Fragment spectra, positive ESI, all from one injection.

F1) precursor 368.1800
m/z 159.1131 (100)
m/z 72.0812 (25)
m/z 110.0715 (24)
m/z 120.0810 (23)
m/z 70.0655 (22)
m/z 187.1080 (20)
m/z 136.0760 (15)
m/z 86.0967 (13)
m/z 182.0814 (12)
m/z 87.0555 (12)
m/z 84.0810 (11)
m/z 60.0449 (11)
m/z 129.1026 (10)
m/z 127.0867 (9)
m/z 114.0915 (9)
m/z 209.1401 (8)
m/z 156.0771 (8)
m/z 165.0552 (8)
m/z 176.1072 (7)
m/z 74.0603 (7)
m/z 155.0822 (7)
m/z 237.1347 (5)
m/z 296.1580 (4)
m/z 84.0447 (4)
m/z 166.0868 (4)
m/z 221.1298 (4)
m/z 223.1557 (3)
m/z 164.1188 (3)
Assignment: C15H27N3NaO6+; most likely C15H27N3O6 as [M+Na]+. No structure assigned. This ion alone may not settle the call. Observed at 53 s.
Fragment ions: 60.0449 C2H6NO+; 70.0655 C4H8N+; 72.0812 C4H10N+; 74.0603 C3H8NO+; 84.0447 C4H6NO+; 84.0810 C5H10N+; 86.0967 C5H12N+; 87.0555 C3H7N2O+; 110.0715 C5H8N3+; 114.0915 C6H12NO+; 120.0810 C8H10N+; 127.0867 C6H11N2O+; 136.0760 C8H10NO+; 155.0822 C7H11N2O2+; 156.0771 C6H10N3O2+; 159.1131 C7H15N2O2+; 165.0552 C9H9O3+; 176.1072 C11H14NO+; 182.0814 C9H12NO3+; 187.1080 C8H15N2O3+; 237.1347 C10H21O6+; 296.1580 C12H23N3NaO4+

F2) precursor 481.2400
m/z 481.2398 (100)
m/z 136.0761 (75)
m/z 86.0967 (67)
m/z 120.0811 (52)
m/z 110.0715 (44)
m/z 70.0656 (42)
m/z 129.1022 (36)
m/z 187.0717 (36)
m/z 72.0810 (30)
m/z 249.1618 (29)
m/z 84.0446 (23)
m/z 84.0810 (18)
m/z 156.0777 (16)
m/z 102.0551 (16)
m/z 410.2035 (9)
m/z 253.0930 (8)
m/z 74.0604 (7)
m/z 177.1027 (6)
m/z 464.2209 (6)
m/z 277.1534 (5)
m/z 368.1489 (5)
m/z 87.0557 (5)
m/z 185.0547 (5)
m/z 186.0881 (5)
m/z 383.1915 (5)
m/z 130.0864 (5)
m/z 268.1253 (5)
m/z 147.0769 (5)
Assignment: By mass alone: 147.0769 C5H11N2O3+, 136.0761 C8H10NO+, 130.0864 C6H12NO2+, 120.0811 C8H10N+, 110.0715 C5H8N3+, 102.0551 C4H8NO2+, 87.0557 C3H7N2O+, 86.0967 C5H12N+, 84.0810 C5H10N+, 84.0446 C4H6NO+, 74.0604 C3H8NO+, 72.0810 C4H10N+, 70.0656 C4H8N+. Commonly read as 136.0761 (tyrosine immonium), 120.0811 (phenylalanine immonium), 110.0715 (histidine immonium), though other structures fit. Observed at 54 s.

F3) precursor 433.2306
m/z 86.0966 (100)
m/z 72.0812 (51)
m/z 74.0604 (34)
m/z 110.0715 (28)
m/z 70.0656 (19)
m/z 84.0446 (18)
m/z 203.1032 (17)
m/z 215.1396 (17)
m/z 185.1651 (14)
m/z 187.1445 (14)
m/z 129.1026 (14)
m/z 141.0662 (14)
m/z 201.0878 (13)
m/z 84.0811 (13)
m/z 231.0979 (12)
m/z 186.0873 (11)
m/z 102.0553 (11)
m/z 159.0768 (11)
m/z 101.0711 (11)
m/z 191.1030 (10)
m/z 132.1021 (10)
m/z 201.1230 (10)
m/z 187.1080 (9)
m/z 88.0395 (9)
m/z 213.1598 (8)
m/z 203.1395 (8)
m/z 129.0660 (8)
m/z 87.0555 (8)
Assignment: Best ion formula, uncertain: C18H33N4O8+. Observed at 54 s.
Fragment ions: 70.0656 C4H8N+; 72.0812 C4H10N+; 74.0604 C3H8NO+; 84.0446 C4H6NO+; 84.0811 C5H10N+; 86.0966 C5H12N+; 87.0555 C3H7N2O+; 88.0395 C3H6NO2+; 101.0711 C4H9N2O+; 102.0553 C4H8NO2+; 110.0715 C5H8N3+; 129.0660 C5H9N2O2+; 132.1021 C6H14NO2+; 141.0662 C6H9N2O2+; 159.0768 C6H11N2O3+; 185.1651 C10H21N2O+; 186.0873 C7H12N3O3+; 187.1080 C8H15N2O3+; 187.1445 C9H19N2O2+; 191.1030 C7H15N2O4+; 201.0878 C8H13N2O4+; 201.1230 C9H17N2O3+; 203.1032 C8H15N2O4+; 203.1395 C9H19N2O3+; 213.1598 C11H21N2O2+; 215.1396 C10H19N2O3+; 231.0979 C9H15N2O5+

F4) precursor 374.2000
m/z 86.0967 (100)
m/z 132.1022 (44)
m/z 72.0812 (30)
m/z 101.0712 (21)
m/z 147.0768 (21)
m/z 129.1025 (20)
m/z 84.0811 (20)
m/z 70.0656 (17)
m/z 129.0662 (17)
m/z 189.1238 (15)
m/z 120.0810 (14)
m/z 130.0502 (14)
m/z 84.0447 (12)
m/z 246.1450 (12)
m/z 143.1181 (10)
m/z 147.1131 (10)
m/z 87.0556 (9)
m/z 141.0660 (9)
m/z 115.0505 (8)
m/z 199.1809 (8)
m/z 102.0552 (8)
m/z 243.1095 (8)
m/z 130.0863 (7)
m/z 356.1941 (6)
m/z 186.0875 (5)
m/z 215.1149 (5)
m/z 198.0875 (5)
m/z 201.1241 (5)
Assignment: By mass alone: 147.1131 C6H15N2O2+, 147.0768 C5H11N2O3+, 143.1181 C7H15N2O+, 141.0660 C6H9N2O2+, 132.1022 C6H14NO2+, 130.0863 C6H12NO2+, 130.0502 C5H8NO3+, 129.0662 C5H9N2O2+, 120.0810 C8H10N+, 115.0505 C4H7N2O2+, 102.0552 C4H8NO2+, 101.0712 C4H9N2O+, 87.0556 C3H7N2O+, 86.0967 C5H12N+, 84.0811 C5H10N+, 84.0447 C4H6NO+, 72.0812 C4H10N+, 70.0656 C4H8N+. Commonly read as 86.0967 (leucine or isoleucine immonium), 84.0811 (lysine or pipecolate immonium), 70.0656 (proline immonium), though other structures fit. Observed at 54 s.

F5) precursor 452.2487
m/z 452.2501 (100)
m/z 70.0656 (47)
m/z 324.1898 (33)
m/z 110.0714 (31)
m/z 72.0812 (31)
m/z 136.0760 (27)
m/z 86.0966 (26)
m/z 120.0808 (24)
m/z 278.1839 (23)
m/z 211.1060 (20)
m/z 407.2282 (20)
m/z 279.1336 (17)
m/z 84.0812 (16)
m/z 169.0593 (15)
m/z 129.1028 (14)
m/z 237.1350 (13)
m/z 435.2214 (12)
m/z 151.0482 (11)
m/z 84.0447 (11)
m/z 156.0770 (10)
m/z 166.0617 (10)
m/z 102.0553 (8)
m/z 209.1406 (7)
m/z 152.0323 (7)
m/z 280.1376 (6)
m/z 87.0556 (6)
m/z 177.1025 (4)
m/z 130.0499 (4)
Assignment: C19H35N5NaO6+; most likely C19H35N5O6 as [M+Na]+. No structure assigned. Observed at 55 s.
Fragment ions: 70.0656 C4H8N+; 72.0812 C4H10N+; 84.0447 C4H6NO+; 84.0812 C5H10N+; 86.0966 C5H12N+; 87.0556 C3H7N2O+; 102.0553 C4H8NO2+; 110.0714 C5H8N3+; 120.0808 C8H10N+; 130.0499 C5H8NO3+; 136.0760 C8H10NO+; 151.0482 C5H8N2NaO2+; 152.0323 C5H7NNaO3+; 156.0770 C6H10N3O2+; 166.0617 C7H8N3O2+; 169.0593 C5H10N2NaO3+; 177.1025 C10H13N2O+; 209.1406 C10H17N4O+; 211.1060 C8H16N2NaO3+; 237.1350 C11H17N4O2+; 279.1336 C14H19N2O4+; 324.1898 C14H27N3NaO4+; 407.2282 C18H32N4NaO5+; 435.2214 C19H32N4NaO6+; 452.2501 C19H35N5NaO6+ precursor

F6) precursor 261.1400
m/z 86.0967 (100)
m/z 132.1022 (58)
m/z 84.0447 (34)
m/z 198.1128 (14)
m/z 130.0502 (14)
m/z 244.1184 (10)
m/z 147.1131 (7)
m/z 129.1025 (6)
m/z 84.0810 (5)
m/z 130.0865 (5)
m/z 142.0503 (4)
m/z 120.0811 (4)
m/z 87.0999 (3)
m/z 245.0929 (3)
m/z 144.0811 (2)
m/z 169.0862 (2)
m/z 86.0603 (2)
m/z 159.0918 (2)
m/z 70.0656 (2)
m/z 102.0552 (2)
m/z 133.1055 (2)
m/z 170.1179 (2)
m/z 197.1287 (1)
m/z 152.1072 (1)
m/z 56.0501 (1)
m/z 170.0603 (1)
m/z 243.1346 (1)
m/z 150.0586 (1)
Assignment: By mass alone: 147.1131 C6H15N2O2+, 132.1022 C6H14NO2+, 86.0967 C5H12N+, 84.0810 C5H10N+, 84.0447 C4H6NO+. Commonly read as 86.0967 (leucine or isoleucine immonium), 84.0447 (glutamate or glutamine fragment), though other structures fit. Observed at 55 s.

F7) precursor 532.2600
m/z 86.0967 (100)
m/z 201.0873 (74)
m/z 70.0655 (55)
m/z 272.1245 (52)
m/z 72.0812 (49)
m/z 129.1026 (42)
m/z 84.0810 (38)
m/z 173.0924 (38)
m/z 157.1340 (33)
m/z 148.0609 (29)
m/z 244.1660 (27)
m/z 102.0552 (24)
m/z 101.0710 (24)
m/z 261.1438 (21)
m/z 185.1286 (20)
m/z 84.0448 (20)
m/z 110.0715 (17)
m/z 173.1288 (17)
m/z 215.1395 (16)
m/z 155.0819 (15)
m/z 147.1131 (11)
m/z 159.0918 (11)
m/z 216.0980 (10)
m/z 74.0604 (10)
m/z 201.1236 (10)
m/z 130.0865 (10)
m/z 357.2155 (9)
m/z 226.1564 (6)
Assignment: C22H38N5O10+; most likely C22H37N5O10 as [M+H]+. No structure assigned. This scan alone may not settle the call. Observed at 56 s.
Fragment ions: 70.0655 C4H8N+; 72.0812 C4H10N+; 74.0604 C3H8NO+; 84.0448 C4H6NO+; 84.0810 C5H10N+; 86.0967 C5H12N+; 101.0710 C4H9N2O+; 102.0552 C4H8NO2+; 110.0715 C5H8N3+; 130.0865 C6H12NO2+; 147.1131 C6H15N2O2+; 148.0609 C5H10NO4+; 155.0819 C7H11N2O2+; 157.1340 C8H17N2O+; 159.0918 C10H11N2+; 173.0924 C7H13N2O3+; 173.1288 C8H17N2O2+; 185.1286 C9H17N2O2+; 201.0873 C8H13N2O4+; 201.1236 C9H17N2O3+; 215.1395 C10H19N2O3+; 216.0980 C8H14N3O4+; 244.1660 C11H22N3O3+; 272.1245 C11H18N3O5+

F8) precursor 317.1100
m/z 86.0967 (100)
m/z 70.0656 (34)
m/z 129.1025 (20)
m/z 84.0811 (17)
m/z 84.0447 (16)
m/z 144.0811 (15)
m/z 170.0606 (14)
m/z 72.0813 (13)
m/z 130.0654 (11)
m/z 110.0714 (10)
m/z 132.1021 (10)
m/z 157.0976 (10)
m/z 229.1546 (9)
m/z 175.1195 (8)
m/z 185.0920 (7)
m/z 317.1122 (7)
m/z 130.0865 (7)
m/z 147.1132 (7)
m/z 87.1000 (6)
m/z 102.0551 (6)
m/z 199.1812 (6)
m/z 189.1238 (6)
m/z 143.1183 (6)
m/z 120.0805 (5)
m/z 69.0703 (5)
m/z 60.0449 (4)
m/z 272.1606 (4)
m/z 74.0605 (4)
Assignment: Best ion formula, uncertain: C14H18N2NaO5+. This scan alone may not settle the call. Observed at 57 s.
Fragment ions: 60.0449 C2H6NO+; 69.0703 C5H9+; 70.0656 C4H8N+; 72.0813 C4H10N+; 84.0447 C4H6NO+; 84.0811 C5H10N+; 86.0967 C5H12N+; 102.0551 C4H8NO2+; 120.0805 C8H10N+; 130.0654 C9H8N+; 130.0865 C6H12NO2+; 132.1021 C6H14NO2+; 143.1183 C7H15N2O+; 144.0811 C10H10N+; 147.1132 C6H15N2O2+; 157.0976 C7H13N2O2+; 170.0606 C11H8NO+; 185.0920 C8H13N2O3+; 317.1122 C14H18N2NaO5+ precursor
Possible structures for C14H18N2O5 [M+Na]+ (probability): Glutamylphenylalanine, NC(CCC(=O)NC(Cc1ccccc1)C(=O)O)C(=O)O 21%; 4-amino-4-[(1-carboxy-2-phenylethyl)carbamoyl]butanoic acid, NC(CCC(=O)O)C(=O)NC(Cc1ccccc1)C(=O)O 3%; other 76%

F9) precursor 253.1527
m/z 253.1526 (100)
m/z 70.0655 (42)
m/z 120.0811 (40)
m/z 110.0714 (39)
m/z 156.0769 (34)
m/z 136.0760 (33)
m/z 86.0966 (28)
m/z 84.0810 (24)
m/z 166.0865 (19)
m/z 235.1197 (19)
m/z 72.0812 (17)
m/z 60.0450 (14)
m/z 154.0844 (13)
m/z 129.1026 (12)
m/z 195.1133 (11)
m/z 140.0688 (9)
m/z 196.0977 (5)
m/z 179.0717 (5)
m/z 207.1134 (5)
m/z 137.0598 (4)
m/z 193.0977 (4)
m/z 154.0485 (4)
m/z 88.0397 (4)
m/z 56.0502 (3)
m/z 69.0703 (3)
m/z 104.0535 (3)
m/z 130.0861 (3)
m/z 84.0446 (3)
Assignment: C11H22N2NaO3+; most likely C11H22N2O3 as [M+Na]+. No structure assigned. Class: Carboxylic acids and derivatives. Observed at 57 s.
Fragment ions: 56.0502 C3H6N+; 60.0450 C2H6NO+; 69.0703 C5H9+; 70.0655 C4H8N+; 72.0812 C4H10N+; 84.0446 C4H6NO+; 84.0810 C5H10N+; 86.0966 C5H12N+; 88.0397 C3H6NO2+; 120.0811 C8H10N+; 130.0861 C6H12NO2+; 136.0760 C8H10NO+; 137.0598 C8H9O2+; 140.0688 C5H11NNaO2+; 154.0485 C5H9NNaO3+; 154.0844 C6H13NNaO2+; 166.0865 C9H12NO2+; 253.1526 C11H22N2NaO3+ precursor

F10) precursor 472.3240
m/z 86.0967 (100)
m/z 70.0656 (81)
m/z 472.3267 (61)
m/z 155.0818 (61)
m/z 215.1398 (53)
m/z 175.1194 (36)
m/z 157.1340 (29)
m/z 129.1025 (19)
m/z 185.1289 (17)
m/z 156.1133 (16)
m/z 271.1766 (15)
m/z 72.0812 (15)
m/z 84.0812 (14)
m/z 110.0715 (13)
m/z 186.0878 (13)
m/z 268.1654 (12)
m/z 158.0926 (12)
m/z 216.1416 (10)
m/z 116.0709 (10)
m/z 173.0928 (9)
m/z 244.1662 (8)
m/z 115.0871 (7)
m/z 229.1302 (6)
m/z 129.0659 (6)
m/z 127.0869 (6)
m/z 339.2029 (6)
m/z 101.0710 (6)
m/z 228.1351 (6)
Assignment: C21H42N7O5+; most likely C21H41N7O5 as [M+H]+. No structure assigned. Class: Polypeptides. This scan alone may not settle the call. Observed at 57 s.
Fragment ions: 70.0656 C4H8N+; 72.0812 C4H10N+; 84.0812 C5H10N+; 86.0967 C5H12N+; 101.0710 C4H9N2O+; 110.0715 C5H8N3+; 115.0871 C5H11N2O+; 116.0709 C5H10NO2+; 127.0869 C6H11N2O+; 129.0659 C5H9N2O2+; 155.0818 C7H11N2O2+; 156.1133 C7H14N3O+; 157.1340 C8H17N2O+; 158.0926 C6H12N3O2+; 173.0928 C7H13N2O3+; 175.1194 C6H15N4O2+; 185.1289 C9H17N2O2+; 186.0878 C7H12N3O3+; 215.1398 C10H19N2O3+; 228.1351 C10H18N3O3+; 229.1302 C9H17N4O3+; 244.1662 C11H22N3O3+; 268.1654 C13H22N3O3+; 271.1766 C12H23N4O3+; 339.2029 C16H27N4O4+; 472.3267 C21H42N7O5+ precursor

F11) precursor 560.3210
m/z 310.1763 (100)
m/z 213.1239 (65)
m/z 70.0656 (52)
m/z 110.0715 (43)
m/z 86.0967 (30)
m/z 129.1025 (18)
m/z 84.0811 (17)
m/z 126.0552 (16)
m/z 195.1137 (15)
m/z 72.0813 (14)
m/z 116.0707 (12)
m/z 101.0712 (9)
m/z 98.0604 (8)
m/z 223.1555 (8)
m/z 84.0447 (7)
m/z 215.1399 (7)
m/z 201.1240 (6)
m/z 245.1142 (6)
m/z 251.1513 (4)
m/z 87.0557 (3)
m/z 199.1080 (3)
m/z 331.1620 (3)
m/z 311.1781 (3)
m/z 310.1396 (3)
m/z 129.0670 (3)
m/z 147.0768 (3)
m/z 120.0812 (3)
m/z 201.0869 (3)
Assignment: C27H42N7O6+; most likely C27H41N7O6 as [M+H]+. No structure assigned. Observed at 57 s.
Fragment ions: 70.0656 C4H8N+; 72.0813 C4H10N+; 84.0447 C4H6NO+; 84.0811 C5H10N+; 86.0967 C5H12N+; 98.0604 C5H8NO+; 101.0712 C4H9N2O+; 110.0715 C5H8N3+; 116.0707 C5H10NO2+; 126.0552 C6H8NO2+; 195.1137 C10H15N2O2+; 201.1240 C9H17N2O3+; 213.1239 C10H17N2O3+; 215.1399 C10H19N2O3+; 223.1555 C11H19N4O+; 310.1763 C15H24N3O4+

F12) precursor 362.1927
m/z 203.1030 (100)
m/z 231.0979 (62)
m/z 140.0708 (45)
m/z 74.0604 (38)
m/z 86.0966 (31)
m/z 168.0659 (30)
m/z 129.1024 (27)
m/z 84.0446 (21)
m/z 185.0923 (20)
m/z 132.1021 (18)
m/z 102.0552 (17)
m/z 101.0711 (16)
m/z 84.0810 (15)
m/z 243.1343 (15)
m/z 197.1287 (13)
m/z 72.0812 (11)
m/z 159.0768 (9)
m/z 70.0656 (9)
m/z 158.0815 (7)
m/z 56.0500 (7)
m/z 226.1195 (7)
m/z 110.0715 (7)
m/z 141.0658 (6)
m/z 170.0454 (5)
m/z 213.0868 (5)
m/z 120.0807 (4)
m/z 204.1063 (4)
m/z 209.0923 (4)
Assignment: [M+H]+ of C15H27N3O7; a weak lead is Thr-Glu-Ile, CCC(C)C(NC(=O)C(CCC(=O)O)NC(=O)C(N)C(C)O)C(=O)O or something close to it. Class: Polypeptides. Observed at 59 s.
Fragment ions: 56.0500 C3H6N+; 70.0656 C4H8N+; 72.0812 C4H10N+; 74.0604 C3H8NO+; 84.0446 C4H6NO+; 84.0810 C5H10N+; 86.0966 C5H12N+; 101.0711 C4H9N2O+; 102.0552 C4H8NO2+; 110.0715 C5H8N3+; 120.0807 C8H10N+; 132.1021 C6H14NO2+; 140.0708 C7H10NO2+; 141.0658 C6H9N2O2+; 158.0815 C7H12NO3+; 159.0768 C6H11N2O3+; 168.0659 C8H10NO3+; 170.0454 C7H8NO4+; 185.0923 C8H13N2O3+; 197.1287 C10H17N2O2+; 203.1030 C8H15N2O4+; 213.0868 C9H13N2O4+; 226.1195 C10H16N3O3+; 231.0979 C9H15N2O5+; 243.1343 C11H19N2O4+
Possible structures for C15H27N3O7 [M+H]+ (probability): Thr-Glu-Leu, CC(C)CC(NC(=O)C(CCC(=O)O)NC(=O)C(N)C(C)O)C(=O)O 25%; Thr-Glu-Ile, CCC(C)C(NC(=O)C(CCC(=O)O)NC(=O)C(N)C(C)O)C(=O)O 9%; other 66%

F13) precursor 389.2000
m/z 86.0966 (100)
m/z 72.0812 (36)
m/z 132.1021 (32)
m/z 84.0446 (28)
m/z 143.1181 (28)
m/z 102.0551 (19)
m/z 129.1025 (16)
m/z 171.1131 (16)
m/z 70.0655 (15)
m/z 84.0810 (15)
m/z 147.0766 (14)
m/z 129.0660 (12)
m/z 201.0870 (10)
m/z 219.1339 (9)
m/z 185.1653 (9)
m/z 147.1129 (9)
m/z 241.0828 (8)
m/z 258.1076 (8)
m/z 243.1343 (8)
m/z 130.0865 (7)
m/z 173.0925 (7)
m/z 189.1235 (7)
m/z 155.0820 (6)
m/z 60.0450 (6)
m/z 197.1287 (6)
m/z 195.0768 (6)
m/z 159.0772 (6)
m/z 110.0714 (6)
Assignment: By mass alone: 173.0925 C7H13N2O3+, 171.1131 C8H15N2O2+, 159.0772 C6H11N2O3+, 155.0820 C7H11N2O2+, 147.1129 C6H15N2O2+, 147.0766 C5H11N2O3+, 143.1181 C7H15N2O+, 132.1021 C6H14NO2+, 130.0865 C6H12NO2+, 129.0660 C5H9N2O2+, 110.0714 C5H8N3+, 102.0551 C4H8NO2+, 86.0966 C5H12N+, 84.0810 C5H10N+, 84.0446 C4H6NO+, 72.0812 C4H10N+, 70.0655 C4H8N+, 60.0450 C2H6NO+. Commonly read as 86.0966 (leucine or isoleucine immonium), 84.0446 (glutamate or glutamine fragment), 70.0655 (proline immonium), though other structures fit. Observed at 60 s.

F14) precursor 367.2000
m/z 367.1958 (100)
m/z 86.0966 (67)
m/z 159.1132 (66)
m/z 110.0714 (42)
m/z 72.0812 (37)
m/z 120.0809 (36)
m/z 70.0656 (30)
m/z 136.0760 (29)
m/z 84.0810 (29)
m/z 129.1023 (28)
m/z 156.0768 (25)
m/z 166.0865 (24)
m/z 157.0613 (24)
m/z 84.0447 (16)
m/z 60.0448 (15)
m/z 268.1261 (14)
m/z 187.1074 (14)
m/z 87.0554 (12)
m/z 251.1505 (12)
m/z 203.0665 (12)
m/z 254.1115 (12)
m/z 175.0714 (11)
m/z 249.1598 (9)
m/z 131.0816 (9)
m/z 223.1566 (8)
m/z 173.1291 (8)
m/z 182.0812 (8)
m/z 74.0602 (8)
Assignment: By mass alone: 173.1291 C8H17N2O2+, 159.1132 C7H15N2O2+, 157.0613 C6H9N2O3+, 156.0768 C6H10N3O2+, 136.0760 C8H10NO+, 131.0816 C5H11N2O2+, 120.0809 C8H10N+, 110.0714 C5H8N3+, 87.0554 C3H7N2O+, 86.0966 C5H12N+, 84.0810 C5H10N+, 84.0447 C4H6NO+, 74.0602 C3H8NO+, 72.0812 C4H10N+, 70.0656 C4H8N+, 60.0448 C2H6NO+. Commonly read as 136.0760 (tyrosine immonium), 120.0809 (phenylalanine immonium), 110.0714 (histidine immonium), though other structures fit. Observed at 62 s.

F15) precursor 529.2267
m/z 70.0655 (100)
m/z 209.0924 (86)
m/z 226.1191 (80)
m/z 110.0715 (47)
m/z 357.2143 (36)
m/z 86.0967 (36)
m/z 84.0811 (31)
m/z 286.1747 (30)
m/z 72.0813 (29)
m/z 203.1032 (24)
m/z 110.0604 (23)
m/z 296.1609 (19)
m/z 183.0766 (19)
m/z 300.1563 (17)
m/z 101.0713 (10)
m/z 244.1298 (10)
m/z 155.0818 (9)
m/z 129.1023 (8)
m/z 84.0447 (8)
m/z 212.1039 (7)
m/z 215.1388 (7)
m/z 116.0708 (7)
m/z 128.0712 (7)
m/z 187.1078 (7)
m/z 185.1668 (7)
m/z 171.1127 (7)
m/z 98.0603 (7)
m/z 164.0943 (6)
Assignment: By mass alone: 155.0818 C7H11N2O2+, 128.0712 C6H10NO2+, 116.0708 C5H10NO2+, 110.0715 C5H8N3+, 110.0604 C6H8NO+, 101.0713 C4H9N2O+, 98.0603 C5H8NO+, 86.0967 C5H12N+, 84.0811 C5H10N+, 84.0447 C4H6NO+, 72.0813 C4H10N+, 70.0655 C4H8N+. Commonly read as 110.0715 (histidine immonium), 86.0967 (leucine or isoleucine immonium), 84.0811 (lysine or pipecolate immonium), though other structures fit. Observed at 62 s.

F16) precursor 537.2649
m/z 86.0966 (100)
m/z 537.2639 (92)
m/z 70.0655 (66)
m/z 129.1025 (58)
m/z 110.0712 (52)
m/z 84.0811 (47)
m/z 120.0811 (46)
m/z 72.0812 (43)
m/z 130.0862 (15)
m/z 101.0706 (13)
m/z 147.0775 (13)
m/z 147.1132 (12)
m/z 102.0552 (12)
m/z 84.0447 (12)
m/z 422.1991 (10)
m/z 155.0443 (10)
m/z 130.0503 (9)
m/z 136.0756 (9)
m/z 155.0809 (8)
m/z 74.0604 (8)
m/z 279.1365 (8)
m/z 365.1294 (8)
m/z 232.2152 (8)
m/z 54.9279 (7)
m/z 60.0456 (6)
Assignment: C22H38N6NaO8+; most likely C22H38N6O8 as [M+Na]+. No structure assigned. This ion alone may not settle the call. Observed at 62 s.
Fragment ions: 70.0655 C4H8N+; 72.0812 C4H10N+; 74.0604 C3H8NO+; 84.0447 C4H6NO+; 84.0811 C5H10N+; 86.0966 C5H12N+; 101.0706 C4H9N2O+; 102.0552 C4H8NO2+; 110.0712 C5H8N3+; 120.0811 C8H10N+; 130.0503 C5H8NO3+; 130.0862 C6H12NO2+; 136.0756 C8H10NO+; 147.1132 C6H15N2O2+; 155.0809 C7H11N2O2+; 537.2639 C22H38N6NaO8+ precursor

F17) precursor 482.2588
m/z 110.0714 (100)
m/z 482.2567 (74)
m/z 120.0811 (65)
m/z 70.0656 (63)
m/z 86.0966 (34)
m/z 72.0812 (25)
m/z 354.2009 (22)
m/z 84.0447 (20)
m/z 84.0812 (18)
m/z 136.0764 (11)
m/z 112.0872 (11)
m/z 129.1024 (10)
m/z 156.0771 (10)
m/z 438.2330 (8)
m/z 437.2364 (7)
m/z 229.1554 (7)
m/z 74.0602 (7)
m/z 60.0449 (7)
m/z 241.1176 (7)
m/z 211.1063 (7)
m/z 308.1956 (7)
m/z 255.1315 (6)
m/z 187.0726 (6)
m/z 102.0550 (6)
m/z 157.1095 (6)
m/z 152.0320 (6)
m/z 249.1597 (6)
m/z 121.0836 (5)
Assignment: Best ion formula, uncertain: C20H37N5NaO7+. Observed at 63 s.
Fragment ions: 60.0449 C2H6NO+; 70.0656 C4H8N+; 72.0812 C4H10N+; 74.0602 C3H8NO+; 84.0447 C4H6NO+; 84.0812 C5H10N+; 86.0966 C5H12N+; 102.0550 C4H8NO2+; 110.0714 C5H8N3+; 112.0872 C5H10N3+; 120.0811 C8H10N+; 136.0764 C8H10NO+; 152.0320 C5H7NNaO3+; 156.0771 C6H10N3O2+; 157.1095 C6H13N4O+; 211.1063 C8H16N2NaO3+; 229.1554 C11H21N2O3+; 249.1597 C14H21N2O2+; 255.1315 C10H20N2NaO4+; 308.1956 C14H27N3NaO3+; 354.2009 C15H29N3NaO5+; 437.2364 C19H34N4NaO6+; 438.2330 C18H33N5NaO6+; 482.2567 C20H37N5NaO7+ precursor

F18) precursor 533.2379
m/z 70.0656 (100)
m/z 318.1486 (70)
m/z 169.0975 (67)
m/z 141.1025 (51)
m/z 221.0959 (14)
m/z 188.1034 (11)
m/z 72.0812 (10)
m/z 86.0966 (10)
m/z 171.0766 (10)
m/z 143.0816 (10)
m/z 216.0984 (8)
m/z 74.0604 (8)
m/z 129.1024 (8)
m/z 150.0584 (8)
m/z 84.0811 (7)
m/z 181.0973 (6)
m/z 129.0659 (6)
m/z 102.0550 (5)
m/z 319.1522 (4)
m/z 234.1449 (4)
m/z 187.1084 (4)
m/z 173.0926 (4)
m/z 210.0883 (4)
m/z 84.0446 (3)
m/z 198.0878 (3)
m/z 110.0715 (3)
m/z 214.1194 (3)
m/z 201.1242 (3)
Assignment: C21H37N6O8S+; most likely C21H36N6O8S as [M+H]+. No structure assigned. Observed at 64 s.
Fragment ions: 70.0656 C4H8N+; 72.0812 C4H10N+; 74.0604 C3H8NO+; 84.0811 C5H10N+; 86.0966 C5H12N+; 102.0550 C4H8NO2+; 129.0659 C5H9N2O2+; 141.1025 C7H13N2O+; 143.0816 C6H11N2O2+; 150.0584 C5H12NO2S+; 169.0975 C8H13N2O2+; 171.0766 C7H11N2O3+; 181.0973 C9H13N2O2+; 188.1034 C7H14N3O3+; 216.0984 C8H14N3O4+; 234.1449 C9H20N3O4+; 318.1486 C13H24N3O4S+
Possible structures for C21H36N6O8S [M+H]+ (probability): CSCCC(NC(=O)C(C)NC(=O)C1CCCN1C(=O)C(NC(=O)C(N)CC(N)=O)C(C)O)C(=O)O (in silico) 11%; other 89%

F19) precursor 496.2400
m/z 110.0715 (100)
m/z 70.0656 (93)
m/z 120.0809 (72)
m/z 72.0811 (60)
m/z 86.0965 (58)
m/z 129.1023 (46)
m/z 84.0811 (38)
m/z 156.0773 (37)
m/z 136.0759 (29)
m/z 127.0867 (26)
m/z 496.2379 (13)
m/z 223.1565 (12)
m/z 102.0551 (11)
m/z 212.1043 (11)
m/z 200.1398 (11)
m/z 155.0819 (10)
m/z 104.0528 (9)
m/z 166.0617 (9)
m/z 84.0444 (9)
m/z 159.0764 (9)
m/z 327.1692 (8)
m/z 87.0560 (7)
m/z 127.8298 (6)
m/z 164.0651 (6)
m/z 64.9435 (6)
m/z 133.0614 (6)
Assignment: Best ion formula, uncertain: C22H34N5O8+. The call may need more than this one scan. Observed at 64 s.
Fragment ions: 70.0656 C4H8N+; 72.0811 C4H10N+; 84.0444 C4H6NO+; 84.0811 C5H10N+; 86.0965 C5H12N+; 87.0560 C3H7N2O+; 102.0551 C4H8NO2+; 110.0715 C5H8N3+; 120.0809 C8H10N+; 127.0867 C6H11N2O+; 133.0614 C4H9N2O3+; 136.0759 C8H10NO+; 155.0819 C7H11N2O2+; 156.0773 C6H10N3O2+; 159.0764 C6H11N2O3+; 166.0617 C7H8N3O2+; 200.1398 C9H18N3O2+; 212.1043 C11H16O4+•; 223.1565 C11H19N4O+; 496.2379 C22H34N5O8+ precursor
Possible structures for C22H33N5O8 [M+H]+ (probability): CC(C)C(NC(=O)C(N)CO)C(=O)NC(CO)C(=O)NC(Cc1ccccc1)C(=O)NCC(=O)O (in silico) 12%; other 88%

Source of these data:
Species: Mus musculus
Acquired on: Q Exactive
Method: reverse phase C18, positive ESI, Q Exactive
Material: jejunum
Extract: methanol-water (1:1)
Data set: ABX 3D Mouse Plates 1-16
Tags: 3DMouse
